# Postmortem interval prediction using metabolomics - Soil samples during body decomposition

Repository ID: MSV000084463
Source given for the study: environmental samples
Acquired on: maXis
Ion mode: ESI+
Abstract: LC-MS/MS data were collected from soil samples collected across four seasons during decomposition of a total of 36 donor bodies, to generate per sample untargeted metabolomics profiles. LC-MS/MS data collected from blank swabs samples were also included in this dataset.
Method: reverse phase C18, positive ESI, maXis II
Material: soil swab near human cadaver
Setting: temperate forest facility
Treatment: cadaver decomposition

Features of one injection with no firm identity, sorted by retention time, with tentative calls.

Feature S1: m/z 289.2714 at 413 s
89.0540 [0.18], 97.1029 [0.12] "C7H13+", 107.0423 [0.24], 107.0710 [1.00] "C4H11O3+", 119.0882 [0.04], 183.2104 [0.27] "C13H27+", 233.0810 [0.11], 260.0873 [0.14], 289.2674 [0.15]
Ion C17H37O3+, likely [M+H]+ of C17H36O3; structure open. Confidence 0.87.
Ranked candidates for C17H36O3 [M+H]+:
2-(2-tridecoxyethoxy)ethanol, CCCCCCCCCCCCCOCCOCCO 0.10
not listed 0.90

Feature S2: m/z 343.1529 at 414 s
105.0318 [0.32] "C7H5O+ benzoyl", 163.0239 [0.04], 163.0755 [1.00] "C10H11O2+ from *CC(C)OC(=O)c1ccccc1", 163.1419 [0.05], 164.0581 [0.10], 164.0803 [0.20], 297.8875 [0.09], 325.2073 [0.10], 341.2522 [0.06]
[M+H]+ of C20H22O5, probably Di(propylene glycol) dibenzoate, CC(COCC(C)OC(=O)c1ccccc1)OC(=O)c1ccccc1. A better scan would help confirm this. Confidence 0.76.
Ranked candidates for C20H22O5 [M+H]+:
Di(propylene glycol) dibenzoate, CC(COCC(C)OC(=O)c1ccccc1)OC(=O)c1ccccc1 0.76
2-(2-benzoyloxypropoxy)propyl benzoate, CC(COC(=O)c1ccccc1)OCC(C)OC(=O)c1ccccc1 0.07
not listed 0.17

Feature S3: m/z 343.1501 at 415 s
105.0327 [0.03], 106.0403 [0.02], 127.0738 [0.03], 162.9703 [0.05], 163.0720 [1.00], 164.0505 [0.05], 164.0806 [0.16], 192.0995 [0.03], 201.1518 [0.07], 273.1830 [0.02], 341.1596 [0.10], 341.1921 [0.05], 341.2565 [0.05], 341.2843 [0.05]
Composition C20H23O5+; not identified further. A better scan would help confirm this. Some main peaks are unassigned, so the spectrum may be mixed.

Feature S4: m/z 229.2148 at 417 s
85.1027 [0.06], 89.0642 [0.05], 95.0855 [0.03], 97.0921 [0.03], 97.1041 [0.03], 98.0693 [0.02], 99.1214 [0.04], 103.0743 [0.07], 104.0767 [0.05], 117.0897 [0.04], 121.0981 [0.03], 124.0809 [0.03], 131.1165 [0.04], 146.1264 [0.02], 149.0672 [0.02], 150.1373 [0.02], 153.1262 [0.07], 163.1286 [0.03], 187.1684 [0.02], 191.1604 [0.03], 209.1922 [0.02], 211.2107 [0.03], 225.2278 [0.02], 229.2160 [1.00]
Composition C14H29O2+; not identified further.

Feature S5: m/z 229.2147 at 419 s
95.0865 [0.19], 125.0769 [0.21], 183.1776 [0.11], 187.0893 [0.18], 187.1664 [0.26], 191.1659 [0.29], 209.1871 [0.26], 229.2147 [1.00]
Tentative composition C14H29O2+. A better scan would help confirm this.

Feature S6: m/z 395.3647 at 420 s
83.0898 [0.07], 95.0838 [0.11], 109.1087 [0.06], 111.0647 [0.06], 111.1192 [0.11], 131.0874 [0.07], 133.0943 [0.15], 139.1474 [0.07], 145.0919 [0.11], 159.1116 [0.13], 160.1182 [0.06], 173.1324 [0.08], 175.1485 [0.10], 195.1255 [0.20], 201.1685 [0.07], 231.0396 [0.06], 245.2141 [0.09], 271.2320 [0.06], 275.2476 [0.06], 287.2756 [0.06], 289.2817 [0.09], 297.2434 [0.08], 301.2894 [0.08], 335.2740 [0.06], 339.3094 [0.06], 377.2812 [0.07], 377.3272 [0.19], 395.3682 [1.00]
Tentative composition C29H47+. A better scan would help confirm this.

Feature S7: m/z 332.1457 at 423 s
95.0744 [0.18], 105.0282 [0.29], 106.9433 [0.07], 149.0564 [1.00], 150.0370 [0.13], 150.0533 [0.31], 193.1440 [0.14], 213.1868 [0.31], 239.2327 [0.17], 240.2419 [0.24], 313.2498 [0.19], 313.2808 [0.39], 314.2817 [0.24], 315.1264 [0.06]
Composition C18H22NO5+; not identified further. A better scan would help confirm this. Some main peaks are unassigned, so the spectrum may be mixed.

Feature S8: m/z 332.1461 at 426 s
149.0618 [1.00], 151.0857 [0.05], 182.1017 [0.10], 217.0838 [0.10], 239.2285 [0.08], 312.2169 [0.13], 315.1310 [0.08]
Composition C18H22NO5+; not identified further. A better scan would help confirm this. Some main peaks are unassigned, so the spectrum may be mixed.

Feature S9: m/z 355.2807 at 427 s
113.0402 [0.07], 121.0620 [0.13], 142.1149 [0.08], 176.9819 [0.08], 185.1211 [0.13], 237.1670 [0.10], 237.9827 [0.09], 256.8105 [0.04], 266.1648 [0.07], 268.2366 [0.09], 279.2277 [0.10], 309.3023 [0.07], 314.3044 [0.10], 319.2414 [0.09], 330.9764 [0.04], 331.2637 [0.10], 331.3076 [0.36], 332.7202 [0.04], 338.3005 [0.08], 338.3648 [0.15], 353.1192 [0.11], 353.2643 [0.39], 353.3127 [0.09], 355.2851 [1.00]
Tentative composition C19H40NaO4+. Another ion of the same compound would help confirm this.

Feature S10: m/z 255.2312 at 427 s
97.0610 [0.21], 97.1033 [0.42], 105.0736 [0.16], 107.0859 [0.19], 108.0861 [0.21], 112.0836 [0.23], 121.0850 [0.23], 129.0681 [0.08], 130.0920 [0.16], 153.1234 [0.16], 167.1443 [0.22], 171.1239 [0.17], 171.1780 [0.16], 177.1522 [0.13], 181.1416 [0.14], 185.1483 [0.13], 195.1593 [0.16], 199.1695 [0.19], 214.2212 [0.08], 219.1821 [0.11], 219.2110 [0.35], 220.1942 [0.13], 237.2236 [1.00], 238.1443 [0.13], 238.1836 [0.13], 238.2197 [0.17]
Ion C16H31O2+, likely [M+H]+ of C16H30O2; structure open. Some main peaks are unassigned, so the spectrum may be mixed.

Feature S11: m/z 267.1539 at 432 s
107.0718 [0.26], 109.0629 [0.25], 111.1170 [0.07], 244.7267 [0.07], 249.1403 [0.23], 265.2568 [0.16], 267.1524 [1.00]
Fragments with one fitting formula: 111.1170 C8H15+. Formula candidates: C14H23N2OS+ 0.34. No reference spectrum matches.

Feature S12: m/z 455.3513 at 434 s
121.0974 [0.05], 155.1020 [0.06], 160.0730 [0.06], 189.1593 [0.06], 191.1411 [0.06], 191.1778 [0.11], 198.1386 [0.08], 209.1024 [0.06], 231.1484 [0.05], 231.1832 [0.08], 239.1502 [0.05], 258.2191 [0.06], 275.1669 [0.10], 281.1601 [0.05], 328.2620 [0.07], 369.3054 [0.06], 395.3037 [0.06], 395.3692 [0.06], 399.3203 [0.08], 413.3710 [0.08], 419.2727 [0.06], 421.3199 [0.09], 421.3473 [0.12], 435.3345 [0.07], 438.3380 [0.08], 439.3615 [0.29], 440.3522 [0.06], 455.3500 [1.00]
Tentative composition C30H47O3+.

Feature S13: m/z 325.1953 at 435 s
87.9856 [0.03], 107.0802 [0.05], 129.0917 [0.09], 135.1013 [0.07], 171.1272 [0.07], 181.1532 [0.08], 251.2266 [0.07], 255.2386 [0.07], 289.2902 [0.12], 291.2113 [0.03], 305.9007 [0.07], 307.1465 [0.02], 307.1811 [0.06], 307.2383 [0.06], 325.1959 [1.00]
Fragments with one fitting formula: 135.1013 C6H15O3+, 107.0802 C3H11N2O2+. No confident formula. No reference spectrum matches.

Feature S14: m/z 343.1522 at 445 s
105.0317 [0.23] "C7H5O+ benzoyl", 106.0228 [0.05], 111.1108 [0.08], 163.0112 [0.08], 163.0745 [1.00] "C10H11O2+ from *CC(C)OC(=O)c1ccccc1", 163.1117 [0.06] "C11H15O+", 164.0730 [0.14], 164.9363 [0.03], 199.1550 [0.03], 255.2767 [0.05], 271.1452 [0.06], 275.1006 [0.06], 341.2452 [0.06], 341.3010 [0.10]
[M+H]+ of C20H22O5, probably Di(propylene glycol) dibenzoate, CC(COCC(C)OC(=O)c1ccccc1)OC(=O)c1ccccc1. A better scan would help confirm this. Confidence 0.76.
Ranked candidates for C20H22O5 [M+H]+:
Di(propylene glycol) dibenzoate, CC(COCC(C)OC(=O)c1ccccc1)OC(=O)c1ccccc1 0.76
2-(2-benzoyloxypropoxy)propyl benzoate, CC(COC(=O)c1ccccc1)OCC(C)OC(=O)c1ccccc1 0.05
3-(3-benzoyloxypropoxy)propyl benzoate, O=C(OCCCOCCCOC(=O)c1ccccc1)c1ccccc1 0.04
not listed 0.15

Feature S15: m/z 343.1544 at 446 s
105.0300 [0.14], 109.0969 [0.08], 163.0243 [0.09], 163.0755 [1.00] "C10H11O2+ from *CC(C)OC(=O)c1ccccc1", 164.0628 [0.06], 164.0835 [0.16], 165.0825 [0.03], 183.1406 [0.06], 225.1128 [0.05] "C12H17O4+", 255.1453 [0.07], 341.2443 [0.10], 341.2997 [0.12], 343.1538 [0.06] "C20H23O5+ precursor"
[M+H]+ of C20H22O5, probably Di(propylene glycol) dibenzoate, CC(COCC(C)OC(=O)c1ccccc1)OC(=O)c1ccccc1. A better scan would help confirm this. Confidence 0.76.
Ranked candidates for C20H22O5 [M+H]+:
Di(propylene glycol) dibenzoate, CC(COCC(C)OC(=O)c1ccccc1)OC(=O)c1ccccc1 0.76
2-(2-benzoyloxypropoxy)propyl benzoate, CC(COC(=O)c1ccccc1)OCC(C)OC(=O)c1ccccc1 0.05
3-(3-benzoyloxypropoxy)propyl benzoate, O=C(OCCCOCCCOC(=O)c1ccccc1)c1ccccc1 0.04
not listed 0.15

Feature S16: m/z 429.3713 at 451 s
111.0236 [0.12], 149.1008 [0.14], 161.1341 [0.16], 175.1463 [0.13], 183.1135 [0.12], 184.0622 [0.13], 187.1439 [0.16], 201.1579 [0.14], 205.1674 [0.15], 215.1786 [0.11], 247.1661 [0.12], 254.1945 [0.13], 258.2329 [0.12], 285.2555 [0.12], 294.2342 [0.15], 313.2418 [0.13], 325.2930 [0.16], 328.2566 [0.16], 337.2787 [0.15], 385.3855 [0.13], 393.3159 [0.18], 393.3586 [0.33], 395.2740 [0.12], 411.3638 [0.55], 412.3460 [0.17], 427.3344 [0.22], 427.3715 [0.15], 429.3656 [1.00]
Mass differences fit NH3 to 412.3460, H2O to 411.3638, CO2 to 385.3855. No confident formula. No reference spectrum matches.

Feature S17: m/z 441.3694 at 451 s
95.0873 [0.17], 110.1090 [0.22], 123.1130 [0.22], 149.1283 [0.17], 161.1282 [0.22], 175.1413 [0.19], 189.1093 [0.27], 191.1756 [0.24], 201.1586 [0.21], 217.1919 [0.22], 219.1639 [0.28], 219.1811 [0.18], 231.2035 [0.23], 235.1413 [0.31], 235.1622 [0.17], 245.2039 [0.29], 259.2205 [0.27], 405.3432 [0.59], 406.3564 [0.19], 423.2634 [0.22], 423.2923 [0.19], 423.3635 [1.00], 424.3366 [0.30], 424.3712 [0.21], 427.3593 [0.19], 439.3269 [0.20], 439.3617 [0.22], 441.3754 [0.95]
Composition C30H49O2+; not identified further. A better scan would help confirm this. Some main peaks are unassigned, so the spectrum may be mixed.

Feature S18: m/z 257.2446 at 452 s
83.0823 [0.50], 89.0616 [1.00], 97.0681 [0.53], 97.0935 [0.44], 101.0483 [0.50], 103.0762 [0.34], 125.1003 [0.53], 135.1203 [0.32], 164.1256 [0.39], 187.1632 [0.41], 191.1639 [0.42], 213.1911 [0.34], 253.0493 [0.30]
Tentative composition C16H33O2+. A better scan would help confirm this.

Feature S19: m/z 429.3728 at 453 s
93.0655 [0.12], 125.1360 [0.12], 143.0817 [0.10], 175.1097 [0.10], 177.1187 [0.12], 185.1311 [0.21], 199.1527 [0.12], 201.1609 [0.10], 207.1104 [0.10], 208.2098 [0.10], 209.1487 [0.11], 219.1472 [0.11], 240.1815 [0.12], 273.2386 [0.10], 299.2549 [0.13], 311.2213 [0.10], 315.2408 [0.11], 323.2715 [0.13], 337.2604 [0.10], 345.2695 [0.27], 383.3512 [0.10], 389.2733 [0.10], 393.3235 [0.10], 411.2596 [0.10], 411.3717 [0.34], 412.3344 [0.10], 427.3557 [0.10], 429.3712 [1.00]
Tentative composition C29H49O2+. A better scan would help confirm this. Some main peaks are unassigned, so the spectrum may be mixed.
